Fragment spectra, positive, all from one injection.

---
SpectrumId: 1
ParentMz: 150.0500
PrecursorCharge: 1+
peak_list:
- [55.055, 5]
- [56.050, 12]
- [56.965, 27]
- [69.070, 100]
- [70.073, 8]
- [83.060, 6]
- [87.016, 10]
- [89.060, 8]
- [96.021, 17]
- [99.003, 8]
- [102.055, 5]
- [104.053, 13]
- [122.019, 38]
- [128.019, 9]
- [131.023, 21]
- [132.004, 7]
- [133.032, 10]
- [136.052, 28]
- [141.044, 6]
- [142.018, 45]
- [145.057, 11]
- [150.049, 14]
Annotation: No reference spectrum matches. No formula scored well. Losses from the precursor: C2H4 to 122.019. By mass alone: 83.060 C4H7N2+. Elutes at 1.8 min.

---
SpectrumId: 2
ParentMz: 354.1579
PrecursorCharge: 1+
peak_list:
- [61.011, 10, "C2H5S+"]
- [69.070, 29, "C5H9+"]
- [73.065, 5, "C4H9O+"]
- [97.065, 11, "C6H9O+"]
- [115.075, 34, "C6H11O2+"]
- [175.079, 100, "C8H15O2S+"]
- [176.082, 5]
- [270.116, 11, "C13H20NO3S+ (loss of CH8O4)"]
- [318.137, 10, "C14H24NO5S+ (loss of 2 H2O)"]
- [336.147, 33, "C14H26NO6S+ (loss of H2O)"]
- [354.158, 10, "precursor"]
Annotation: Likely formula C14H27NO7S ([M+H]+, ion C14H28NO7S+). Elutes at 1.8 min.

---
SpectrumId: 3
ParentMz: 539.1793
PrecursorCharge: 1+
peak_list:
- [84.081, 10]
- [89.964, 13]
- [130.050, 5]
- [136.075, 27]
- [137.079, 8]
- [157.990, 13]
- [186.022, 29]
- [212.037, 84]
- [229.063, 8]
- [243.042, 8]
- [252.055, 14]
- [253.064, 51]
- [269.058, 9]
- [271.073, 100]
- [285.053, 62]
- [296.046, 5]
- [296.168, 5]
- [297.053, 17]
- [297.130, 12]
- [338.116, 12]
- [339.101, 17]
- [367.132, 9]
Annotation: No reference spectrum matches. No formula scored well. By mass alone: 130.050 C5H8NO3+, 84.081 C5H10N+. Elutes at 1.8 min.

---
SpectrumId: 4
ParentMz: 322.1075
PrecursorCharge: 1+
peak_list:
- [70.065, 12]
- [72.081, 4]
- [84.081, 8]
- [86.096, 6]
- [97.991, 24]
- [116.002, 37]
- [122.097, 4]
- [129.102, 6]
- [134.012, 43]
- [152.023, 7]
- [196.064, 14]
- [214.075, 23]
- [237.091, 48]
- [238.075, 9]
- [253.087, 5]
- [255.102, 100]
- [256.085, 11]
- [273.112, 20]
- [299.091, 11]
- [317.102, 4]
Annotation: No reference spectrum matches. No formula scored well. By mass alone: 129.102 C6H13N2O+, 86.096 C5H12N+, 84.081 C5H10N+, 70.065 C4H8N+. Elutes at 1.8 min.

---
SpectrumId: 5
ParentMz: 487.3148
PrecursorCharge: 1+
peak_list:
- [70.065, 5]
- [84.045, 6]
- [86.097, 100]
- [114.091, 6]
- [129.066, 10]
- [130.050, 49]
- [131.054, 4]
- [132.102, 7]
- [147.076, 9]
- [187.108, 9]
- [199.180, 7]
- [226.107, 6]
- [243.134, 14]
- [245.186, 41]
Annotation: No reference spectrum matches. Ranked ion formulas (unconfirmed): C28H43N2O5+ 0.09. By mass alone: 147.076 C5H11N2O3+, 132.102 C6H14NO2+, 130.050 C5H8NO3+, 129.066 C5H9N2O2+, 114.091 C6H12NO+, 86.097 C5H12N+, 84.045 C4H6NO+. Elutes at 1.8 min.

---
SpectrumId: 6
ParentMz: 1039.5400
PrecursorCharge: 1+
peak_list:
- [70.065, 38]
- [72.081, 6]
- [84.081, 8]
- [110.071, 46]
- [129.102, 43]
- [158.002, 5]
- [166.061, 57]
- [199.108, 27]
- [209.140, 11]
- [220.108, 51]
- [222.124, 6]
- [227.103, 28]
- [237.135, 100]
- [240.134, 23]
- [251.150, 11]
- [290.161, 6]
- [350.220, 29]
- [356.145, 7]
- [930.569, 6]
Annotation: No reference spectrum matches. No formula scored well. By mass alone: 129.102 C6H13N2O+, 110.071 C5H8N3+, 84.081 C5H10N+, 72.081 C4H10N+, 70.065 C4H8N+. Elutes at 1.8 min.

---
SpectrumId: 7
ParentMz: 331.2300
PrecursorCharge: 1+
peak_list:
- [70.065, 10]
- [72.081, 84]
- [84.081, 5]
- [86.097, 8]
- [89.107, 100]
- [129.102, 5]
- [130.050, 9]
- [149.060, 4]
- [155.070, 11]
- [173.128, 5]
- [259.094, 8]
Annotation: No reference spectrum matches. No formula scored well. By mass alone: 130.050 C5H8NO3+, 89.107 C4H13N2+, 86.097 C5H12N+, 72.081 C4H10N+, 70.065 C4H8N+. Elutes at 1.8 min.

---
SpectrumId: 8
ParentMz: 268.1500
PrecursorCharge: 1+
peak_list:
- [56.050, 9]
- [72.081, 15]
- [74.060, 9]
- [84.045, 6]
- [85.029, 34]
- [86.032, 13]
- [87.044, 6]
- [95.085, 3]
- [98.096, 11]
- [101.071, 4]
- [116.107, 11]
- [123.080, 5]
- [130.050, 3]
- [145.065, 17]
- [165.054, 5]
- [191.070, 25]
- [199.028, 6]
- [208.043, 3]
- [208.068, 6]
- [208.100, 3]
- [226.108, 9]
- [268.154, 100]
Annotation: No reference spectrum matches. No formula scored well. By mass alone: 116.107 C6H14NO+, 101.071 C4H9N2O+, 98.096 C6H12N+, 95.085 C7H11+, 87.044 C4H7O2+, 74.060 C3H8NO+, 72.081 C4H10N+, 56.050 C3H6N+. Elutes at 1.9 min.

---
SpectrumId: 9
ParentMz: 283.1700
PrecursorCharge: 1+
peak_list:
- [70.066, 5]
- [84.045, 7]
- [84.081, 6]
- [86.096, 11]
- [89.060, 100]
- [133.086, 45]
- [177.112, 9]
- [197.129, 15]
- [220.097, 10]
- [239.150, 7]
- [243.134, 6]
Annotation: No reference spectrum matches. No formula scored well. By mass alone: 133.086 C6H13O3+, 89.060 C4H9O2+, 86.096 C5H12N+, 84.081 C5H10N+, 70.066 C4H8N+. Elutes at 1.9 min.

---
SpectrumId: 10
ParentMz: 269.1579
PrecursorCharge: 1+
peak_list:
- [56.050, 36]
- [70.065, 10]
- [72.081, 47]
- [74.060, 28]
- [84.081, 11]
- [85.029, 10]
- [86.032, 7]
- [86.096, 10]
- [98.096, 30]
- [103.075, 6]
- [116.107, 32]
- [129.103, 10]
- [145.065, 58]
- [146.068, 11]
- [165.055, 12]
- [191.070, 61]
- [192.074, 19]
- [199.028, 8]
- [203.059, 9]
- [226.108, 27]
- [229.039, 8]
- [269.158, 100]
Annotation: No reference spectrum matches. No formula scored well. By mass alone: 129.103 C6H13N2O+, 116.107 C6H14NO+, 98.096 C6H12N+, 86.096 C5H12N+, 85.029 C4H5O2+, 84.081 C5H10N+, 74.060 C3H8NO+, 72.081 C4H10N+, 70.065 C4H8N+, 56.050 C3H6N+. Elutes at 1.9 min.

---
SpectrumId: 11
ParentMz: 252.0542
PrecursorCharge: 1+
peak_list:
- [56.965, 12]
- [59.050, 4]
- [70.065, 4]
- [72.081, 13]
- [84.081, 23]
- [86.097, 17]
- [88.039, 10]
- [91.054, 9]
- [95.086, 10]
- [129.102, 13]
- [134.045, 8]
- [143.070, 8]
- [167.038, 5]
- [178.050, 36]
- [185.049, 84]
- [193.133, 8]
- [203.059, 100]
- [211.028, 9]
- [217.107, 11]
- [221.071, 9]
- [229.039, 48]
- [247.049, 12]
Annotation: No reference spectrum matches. No formula scored well. By mass alone: 143.070 C7H11O3+, 95.086 C7H11+, 91.054 C7H7+, 88.039 C3H6NO2+, 86.097 C5H12N+, 84.081 C5H10N+, 72.081 C4H10N+. Elutes at 2.0 min.

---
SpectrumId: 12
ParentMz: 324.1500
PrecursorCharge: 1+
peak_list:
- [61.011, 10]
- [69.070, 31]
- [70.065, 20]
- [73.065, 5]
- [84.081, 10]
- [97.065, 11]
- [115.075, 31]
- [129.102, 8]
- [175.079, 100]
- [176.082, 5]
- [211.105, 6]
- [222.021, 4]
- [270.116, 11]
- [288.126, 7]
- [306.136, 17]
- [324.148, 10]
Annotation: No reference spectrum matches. No formula scored well. By mass alone: 129.102 C6H13N2O+, 115.075 C6H11O2+, 97.065 C6H9O+, 84.081 C5H10N+, 73.065 C4H9O+, 70.065 C4H8N+, 69.070 C5H9+. Elutes at 2.0 min.

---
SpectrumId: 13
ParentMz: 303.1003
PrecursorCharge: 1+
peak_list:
- [72.081, 28, "C4H10N+"]
- [84.045, 21, "C4H6NO+"]
- [84.081, 10, "C5H10N+"]
- [85.028, 70, "C4H5O2+"]
- [86.096, 91, "C5H12N+"]
- [88.039, 12, "C3H6NO2+"]
- [95.085, 19, "C7H11+"]
- [113.096, 8, "C7H13O+"]
- [129.102, 14, "C6H13N2O+"]
- [130.050, 26, "C5H8NO3+"]
- [141.091, 9, "C8H13O2+"]
- [143.118, 13, "C7H15N2O+"]
- [157.134, 76, "C8H17N2O+"]
- [158.137, 11]
- [172.043, 100, "C7H10NO2S+"]
- [185.129, 29, "C9H17N2O2+"]
- [197.074, 35, "C9H13N2OS+"]
- [198.059, 13, "C9H12NO2S+"]
- [215.085, 41, "C9H15N2O2S+ (loss of C3H4O3)"]
- [244.064, 12, "C10H14NO4S+ (loss of C2H5NO)"]
- [257.095, 26, "C11H17N2O3S+ (loss of CH2O2)"]
- [261.090, 31, "C10H17N2O4S+ (loss of C2H2O)"]
Annotation: Likely formula C12H18N2O5S ([M+H]+, ion C12H19N2O5S+). Elutes at 2.0 min.

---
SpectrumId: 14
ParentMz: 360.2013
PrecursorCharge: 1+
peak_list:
- [60.081, 18, "C3H10N+"]
- [70.065, 6, "C4H8N+"]
- [72.081, 9, "C4H10N+"]
- [84.081, 5, "C5H10N+"]
- [85.028, 77, "C4H5O2+"]
- [86.096, 7, "C5H12N+"]
- [93.070, 6, "C7H9+"]
- [111.080, 5, "C7H11O+"]
- [114.066, 4]
- [117.070, 5, "C9H9+"]
- [118.086, 7, "C5H12NO2+"]
- [121.065, 16, "C8H9O+"]
- [135.080, 23, "C9H11O+"]
- [139.075, 20, "C8H11O2+"]
- [144.102, 7, "C7H14NO2+"]
- [145.050, 5, "C6H9O4+"]
- [163.075, 31, "C10H11O2+"]
- [181.086, 8, "C10H13O3+"]
- [197.128, 4]
- [265.107, 12, "C14H17O5+ (loss of C3H13NO2)"]
- [283.117, 5, "C14H19O6+ (loss of C3H11NO)"]
- [360.202, 100, "precursor"]
Annotation: A weak lead: CAR 10:2;O3, C17H29NO7, [M+H]+. Elutes at 2.1 min.

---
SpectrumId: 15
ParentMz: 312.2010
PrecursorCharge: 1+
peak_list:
- [59.050, 26, "C3H7O+"]
- [70.065, 74]
- [72.081, 30]
- [84.081, 61]
- [86.097, 56]
- [87.044, 40, "C4H7O2+"]
- [89.060, 28, "C4H9O2+"]
- [101.060, 85, "C5H9O2+"]
- [103.039, 37, "C4H7O3+"]
- [103.075, 81, "C5H11O2+"]
- [110.071, 39]
- [120.081, 32]
- [129.102, 34]
- [130.050, 38]
- [147.101, 47, "C7H15O3+"]
- [163.096, 48, "C7H15O4+"]
- [190.087, 50]
- [191.090, 39]
- [208.043, 100]
- [209.102, 49, "C8H17O6+"]
- [267.143, 31, "C11H23O7+ (loss of C2H7N)"]
- [312.200, 26, "precursor"]
Annotation: Best ion formula, uncertain: C13H30NO7+. This spectrum alone may not be enough to confirm it. Elutes at 2.1 min.

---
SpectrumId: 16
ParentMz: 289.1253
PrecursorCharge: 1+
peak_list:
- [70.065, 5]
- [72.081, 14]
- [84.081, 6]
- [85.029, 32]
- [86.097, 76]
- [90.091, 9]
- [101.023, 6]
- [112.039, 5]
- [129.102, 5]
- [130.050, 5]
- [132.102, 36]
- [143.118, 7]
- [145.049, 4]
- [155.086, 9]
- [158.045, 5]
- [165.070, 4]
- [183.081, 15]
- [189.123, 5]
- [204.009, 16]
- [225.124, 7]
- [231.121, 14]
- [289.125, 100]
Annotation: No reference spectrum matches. No formula scored well. By mass alone: 155.086 C12H11+, 132.102 C6H14NO2+, 130.050 C5H8NO3+, 129.102 C6H13N2O+, 112.039 C5H6NO2+, 90.091 C4H12NO+, 86.097 C5H12N+, 85.029 C4H5O2+, 84.081 C5H10N+, 72.081 C4H10N+, 70.065 C4H8N+. Elutes at 2.1 min.

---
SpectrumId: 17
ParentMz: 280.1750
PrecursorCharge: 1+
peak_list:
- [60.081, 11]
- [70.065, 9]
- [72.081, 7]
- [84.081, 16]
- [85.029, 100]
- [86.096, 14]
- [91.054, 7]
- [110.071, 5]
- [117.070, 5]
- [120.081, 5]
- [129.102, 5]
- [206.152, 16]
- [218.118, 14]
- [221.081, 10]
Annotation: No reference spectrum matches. Ranked ion formulas (unconfirmed): C12H26NO6+ 0.56. Under C12H26NO6+: fragment formulas: 117.070 C9H9+, 91.054 C7H7+, 85.029 C4H5O2+. Elutes at 2.1 min.

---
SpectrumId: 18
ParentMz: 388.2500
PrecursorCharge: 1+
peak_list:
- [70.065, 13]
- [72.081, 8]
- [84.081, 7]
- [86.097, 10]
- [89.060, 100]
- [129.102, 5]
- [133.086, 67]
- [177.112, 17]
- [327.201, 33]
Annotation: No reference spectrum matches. No formula scored well. By mass alone: 133.086 C6H13O3+, 129.102 C6H13N2O+, 89.060 C4H9O2+, 86.097 C5H12N+, 84.081 C5H10N+, 72.081 C4H10N+, 70.065 C4H8N+. Elutes at 2.2 min.

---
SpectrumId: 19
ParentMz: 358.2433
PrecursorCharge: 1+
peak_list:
- [87.044, 16, "C4H7O2+"]
- [89.060, 100, "C4H9O2+"]
- [103.039, 52, "C4H7O3+"]
- [131.070, 7, "C6H11O3+"]
- [133.086, 75, "C6H13O3+"]
- [147.065, 6, "C6H11O4+"]
- [177.112, 17, "C8H17O4+"]
- [327.201, 28, "C14H31O8+ (loss of CH5N)"]
- [341.181, 9]
Annotation: Best ion formula, uncertain: C15H36NO8+. Elutes at 2.2 min.

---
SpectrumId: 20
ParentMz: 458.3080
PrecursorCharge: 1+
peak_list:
- [70.065, 13, "C4H8N+"]
- [75.056, 4, "C2H7N2O+"]
- [84.081, 4, "C5H10N+"]
- [86.097, 40, "C5H12N+"]
- [112.087, 6, "C5H10N3+"]
- [115.087, 7, "C5H11N2O+"]
- [129.102, 4, "C6H13N2O+"]
- [138.066, 5, "C6H8N3O+"]
- [140.082, 10, "C6H10N3O+"]
- [152.082, 4, "C7H10N3O+"]
- [155.082, 8, "C7H11N2O2+"]
- [172.108, 6, "C7H14N3O2+"]
- [180.077, 5, "C8H10N3O2+"]
- [197.103, 54, "C8H13N4O2+"]
- [214.130, 17, "C8H16N5O2+"]
- [225.171, 4, "C11H21N4O+"]
- [232.140, 12, "C8H18N5O3+"]
- [245.186, 9, "C12H25N2O3+"]
- [293.160, 4]
- [310.186, 7, "C14H24N5O3+"]
- [345.225, 16, "C14H29N6O4+"]
- [458.309, 100, "precursor"]
Annotation: Likely formula C20H39N7O5 ([M+H]+, ion C20H40N7O5+). Elutes at 2.2 min.

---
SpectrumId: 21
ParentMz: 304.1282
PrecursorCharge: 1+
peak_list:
- [84.044, 5, "C4H6NO+"]
- [129.066, 14, "C5H9N2O2+"]
- [130.051, 18, "C5H8NO3+ (*C(CCC(N)=O)C(=O)O)"]
- [130.065, 100, "C9H8N+ indolylmethyl (quinolinium)"]
- [131.068, 4]
- [147.076, 18, "C5H11N2O3+ (*NC(CCC(N)=O)C(=O)O)"]
- [158.060, 12, "C10H8NO+ (*C(=O)Cc1c[nH]c2ccccc12)"]
- [175.086, 6, "C10H11N2O+ (*NC(=O)Cc1c[nH]c2ccccc12)"]
- [241.097, 5, "C14H13N2O2+ (loss of CH5NO2)"]
Annotation: Likely indol-3-ylacetylglutamine, NC(=O)CCC(NC(=O)Cc1c[nH]c2ccccc12)C(=O)O (C15H17N3O4, [M+H]+). Elutes at 2.2 min.
Candidates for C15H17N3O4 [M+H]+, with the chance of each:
indol-3-ylacetylglutamine, NC(=O)CCC(NC(=O)Cc1c[nH]c2ccccc12)C(=O)O 0.72
other 0.28

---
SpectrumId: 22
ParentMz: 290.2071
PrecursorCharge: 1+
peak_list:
- [71.086, 5, "C5H11+"]
- [83.060, 8, "C4H7N2+"]
- [84.044, 14, "C4H6NO+"]
- [84.081, 5, "C5H10N+"]
- [85.028, 9, "C4H5O2+"]
- [86.097, 4, "C5H12N+"]
- [99.080, 7, "C6H11O+"]
- [101.071, 7, "C4H9N2O+"]
- [116.107, 12, "C6H14NO+"]
- [129.066, 46, "C5H9N2O2+"]
- [130.050, 100, "C5H8NO3+"]
- [147.076, 36, "C5H11N2O3+"]
- [227.139, 5, "C11H19N2O3+ (loss of C2H9NO)"]
- [228.123, 11]
- [245.149, 24, "C11H21N2O4+ (loss of C2H7N)"]
Annotation: Best ion formula, uncertain: C13H28N3O4+. Elutes at 2.3 min.

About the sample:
Organism: Homo sapiens
Mass spectrometer: Q Exactive
Preparation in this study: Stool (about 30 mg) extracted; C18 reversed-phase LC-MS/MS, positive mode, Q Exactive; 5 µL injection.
Material: feces
Clinical group: inflammatory bowel disease
Method: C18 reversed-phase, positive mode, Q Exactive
Study: SEED - Hyperbaric
